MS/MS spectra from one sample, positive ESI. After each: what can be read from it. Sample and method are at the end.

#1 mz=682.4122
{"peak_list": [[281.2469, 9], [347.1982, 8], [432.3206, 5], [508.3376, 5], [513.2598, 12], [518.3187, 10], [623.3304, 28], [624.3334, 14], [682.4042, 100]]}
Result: Ion formula probably C34H62NNaO9P+. This ion alone may not settle the call. Estimated probability 0.70. Retention 235 s.
Assigned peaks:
- 682.4042 = C34H62NNaO9P+ precursor
- 623.3304 = C31H53NaO9P+ (loss of C3H9N)
- 281.2469 = C18H33O2+

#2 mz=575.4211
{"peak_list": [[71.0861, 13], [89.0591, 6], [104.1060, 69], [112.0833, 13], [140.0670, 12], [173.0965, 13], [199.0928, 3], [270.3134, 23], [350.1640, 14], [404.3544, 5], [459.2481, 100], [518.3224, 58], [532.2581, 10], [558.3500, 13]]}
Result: By mass alone: 104.1060 C5H14NO+, 89.0591 C4H9O2+, 71.0861 C5H11+. Commonly read as 104.1060 (choline), though other structures fit. Retention 214 s.

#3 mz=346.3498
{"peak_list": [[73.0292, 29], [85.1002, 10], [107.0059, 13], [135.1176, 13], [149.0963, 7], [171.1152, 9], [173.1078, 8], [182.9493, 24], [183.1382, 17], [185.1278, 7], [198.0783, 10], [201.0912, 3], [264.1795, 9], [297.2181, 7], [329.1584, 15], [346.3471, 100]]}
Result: By mass alone: 135.1176 C10H15+, 85.1002 C6H13+, 73.0292 C3H5O2+. Retention 206 s.

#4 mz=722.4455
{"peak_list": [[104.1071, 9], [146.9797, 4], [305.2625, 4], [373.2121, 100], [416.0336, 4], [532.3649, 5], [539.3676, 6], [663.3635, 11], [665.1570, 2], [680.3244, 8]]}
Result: Precursor loses C3H9N to 663.3635. By mass alone: 104.1071 C5H14NO+. Retention 251 s.

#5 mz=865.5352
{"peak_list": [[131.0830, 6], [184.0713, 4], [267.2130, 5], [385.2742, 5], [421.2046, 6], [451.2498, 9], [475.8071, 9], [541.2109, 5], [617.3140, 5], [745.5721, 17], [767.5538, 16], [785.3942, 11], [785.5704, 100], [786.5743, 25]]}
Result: Precursor loses SO3 to 785.5704, H3PO4 to 767.5538. Retention 234 s.

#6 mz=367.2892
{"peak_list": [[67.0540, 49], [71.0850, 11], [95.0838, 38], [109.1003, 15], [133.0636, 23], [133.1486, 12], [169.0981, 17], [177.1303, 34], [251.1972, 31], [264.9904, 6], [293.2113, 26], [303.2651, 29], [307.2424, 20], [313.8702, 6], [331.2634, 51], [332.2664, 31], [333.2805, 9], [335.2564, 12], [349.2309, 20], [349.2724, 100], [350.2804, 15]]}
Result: Ion formula probably C22H39O4+. This scan alone may not settle the call. Estimated probability 0.82. Retention 187 s.
Assigned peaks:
- 350.2804 = C22H38O3+•
- 349.2724 = C22H37O3+ (loss of H2O)
- 335.2564 = C21H35O3+ (loss of CH4O)
- 331.2634 = C22H35O2+ (loss of 2 H2O)
- 293.2113 = C18H29O3+ (loss of C4H10O)
- 133.0636 = C9H9O+
- 109.1003 = C8H13+
- 71.0850 = C5H11+
- 67.0540 = C5H7+

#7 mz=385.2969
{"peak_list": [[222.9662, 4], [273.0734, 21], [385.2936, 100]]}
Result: Ion formula probably C20H42NaO5+. This ion alone may not settle the call. Retention 218 s.

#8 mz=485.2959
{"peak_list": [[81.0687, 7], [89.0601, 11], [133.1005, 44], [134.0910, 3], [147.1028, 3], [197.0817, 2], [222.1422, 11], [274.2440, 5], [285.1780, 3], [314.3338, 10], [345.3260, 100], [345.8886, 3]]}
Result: By mass alone: 133.1005 C10H13+, 89.0601 C4H9O2+. Retention 219 s.

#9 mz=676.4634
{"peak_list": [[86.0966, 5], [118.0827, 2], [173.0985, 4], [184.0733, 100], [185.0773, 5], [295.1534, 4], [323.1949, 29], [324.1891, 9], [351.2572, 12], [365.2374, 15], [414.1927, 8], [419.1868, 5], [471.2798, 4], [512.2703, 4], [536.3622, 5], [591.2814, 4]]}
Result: Ion formula probably C35H67NO9P+. This scan alone may not settle the call. Estimated probability 0.66. Retention 236 s.
Assigned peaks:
- 351.2572 = C24H33NO+•
- 184.0733 = C5H15NO4P+
- 86.0966 = C5H12N+

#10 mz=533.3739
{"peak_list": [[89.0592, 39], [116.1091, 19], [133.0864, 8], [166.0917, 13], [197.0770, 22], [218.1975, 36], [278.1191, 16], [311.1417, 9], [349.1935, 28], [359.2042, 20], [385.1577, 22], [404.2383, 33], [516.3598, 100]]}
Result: Ion formula probably C26H54NaO9+. This ion alone may not settle the call. Estimated probability 0.51. Retention 185 s.
Assigned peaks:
- 359.2042 = C16H32NaO7+
- 133.0864 = C6H13O3+
- 89.0592 = C4H9O2+

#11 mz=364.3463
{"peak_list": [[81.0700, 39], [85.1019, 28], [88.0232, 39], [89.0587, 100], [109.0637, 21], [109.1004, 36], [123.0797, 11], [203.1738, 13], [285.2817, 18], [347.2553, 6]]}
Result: By mass alone: 109.1004 C8H13+, 89.0587 C4H9O2+, 85.1019 C6H13+, 81.0700 C6H9+. Commonly read as 89.0587 (polyethylene glycol unit), though other structures fit. Retention 202 s.

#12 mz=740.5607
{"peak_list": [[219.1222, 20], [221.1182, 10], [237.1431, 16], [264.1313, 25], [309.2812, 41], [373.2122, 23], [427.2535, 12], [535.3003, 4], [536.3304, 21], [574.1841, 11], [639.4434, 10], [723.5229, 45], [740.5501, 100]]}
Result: The ion is C38H78NO12+. This scan alone may not settle the call. Retention 245 s.

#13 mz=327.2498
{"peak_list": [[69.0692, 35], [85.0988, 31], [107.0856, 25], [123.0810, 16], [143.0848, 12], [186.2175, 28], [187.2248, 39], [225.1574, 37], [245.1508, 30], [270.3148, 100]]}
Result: By mass alone: 123.0810 C8H11O+, 107.0856 C8H11+, 69.0692 C5H9+. Retention 210 s.

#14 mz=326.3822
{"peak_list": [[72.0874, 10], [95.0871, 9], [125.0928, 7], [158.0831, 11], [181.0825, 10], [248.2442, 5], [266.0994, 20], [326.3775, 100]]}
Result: Ion formula probably C22H48N+. This scan alone may not settle the call. Retention 239 s.

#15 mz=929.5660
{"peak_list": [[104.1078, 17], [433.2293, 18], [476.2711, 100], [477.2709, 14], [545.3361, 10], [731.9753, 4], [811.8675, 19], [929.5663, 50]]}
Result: Ion formula probably C42H88N2NaO14P2+. Estimated probability 0.60. Retention 222 s.
Assigned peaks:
- 929.5663 = C42H88N2NaO14P2+ precursor
- 545.3361 = C25H55O8P2+
- 104.1078 = C5H14NO+

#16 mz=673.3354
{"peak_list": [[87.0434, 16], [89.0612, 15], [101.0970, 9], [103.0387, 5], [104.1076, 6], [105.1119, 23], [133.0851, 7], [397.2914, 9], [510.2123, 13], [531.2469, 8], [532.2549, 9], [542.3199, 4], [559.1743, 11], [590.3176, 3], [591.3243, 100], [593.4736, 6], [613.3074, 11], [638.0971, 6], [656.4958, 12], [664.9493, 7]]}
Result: Precursor loses C2H4O2 to 613.3074. By mass alone: 104.1076 C5H14NO+, 103.0387 C4H7O3+, 101.0970 C6H13O+, 87.0434 C4H7O2+. Retention 199 s.

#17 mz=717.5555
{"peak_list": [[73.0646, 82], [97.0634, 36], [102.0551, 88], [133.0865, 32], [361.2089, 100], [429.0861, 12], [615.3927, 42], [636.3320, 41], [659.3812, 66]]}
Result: By mass alone: 133.0865 C6H13O3+, 102.0551 C4H8NO2+. Commonly read as 133.0865 (polyethylene glycol unit), though other structures fit. Retention 260 s.

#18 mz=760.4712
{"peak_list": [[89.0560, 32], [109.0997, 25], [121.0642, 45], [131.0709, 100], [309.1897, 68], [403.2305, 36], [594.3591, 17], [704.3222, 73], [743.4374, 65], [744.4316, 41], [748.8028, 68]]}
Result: Precursor loses NH3 to 743.4374. By mass alone: 131.0709 C6H11O3+. Retention 183 s.

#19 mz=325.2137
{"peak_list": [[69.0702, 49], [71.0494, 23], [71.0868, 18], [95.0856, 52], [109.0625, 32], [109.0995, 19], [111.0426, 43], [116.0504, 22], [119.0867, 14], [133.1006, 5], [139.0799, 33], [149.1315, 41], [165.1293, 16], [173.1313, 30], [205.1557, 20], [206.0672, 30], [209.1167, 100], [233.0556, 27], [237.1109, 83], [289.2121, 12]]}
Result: Tentative formulas, best first: C17H29N2O4+ 0.12. By mass alone: 133.1006 C10H13+, 116.0504 C8H6N+, 95.0856 C7H11+, 71.0494 C4H7O+, 69.0702 C5H9+. Retention 172 s.

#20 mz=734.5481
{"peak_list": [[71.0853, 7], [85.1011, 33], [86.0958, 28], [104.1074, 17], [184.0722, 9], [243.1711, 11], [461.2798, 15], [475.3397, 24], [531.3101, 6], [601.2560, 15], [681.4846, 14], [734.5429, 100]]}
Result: By mass alone: 104.1074 C5H14NO+, 86.0958 C5H12N+, 85.1011 C6H13+, 71.0853 C5H11+. Commonly read as 104.1074 (choline), though other structures fit. Retention 230 s.

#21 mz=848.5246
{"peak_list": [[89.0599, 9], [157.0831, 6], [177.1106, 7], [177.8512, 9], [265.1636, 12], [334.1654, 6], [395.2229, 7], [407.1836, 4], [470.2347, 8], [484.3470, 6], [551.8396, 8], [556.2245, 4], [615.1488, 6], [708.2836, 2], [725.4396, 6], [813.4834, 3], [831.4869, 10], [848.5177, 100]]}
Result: Precursor loses NH3 to 831.4869, H2O + NH3 to 813.4834. By mass alone: 89.0599 C4H9O2+. Commonly read as 89.0599 (polyethylene glycol unit), though other structures fit. Retention 182 s.

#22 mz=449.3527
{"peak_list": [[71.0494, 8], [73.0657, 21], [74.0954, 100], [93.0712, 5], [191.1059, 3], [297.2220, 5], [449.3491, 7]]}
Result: By mass alone: 74.0954 C4H12N+, 73.0657 C4H9O+. Retention 151 s.

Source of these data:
Instrument: 6560 Q-TOF LC/MS
Study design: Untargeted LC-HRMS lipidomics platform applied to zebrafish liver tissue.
Sample metadata: run type: pooled QC
Dataset: Lipidomics of zebrafish liver tissues
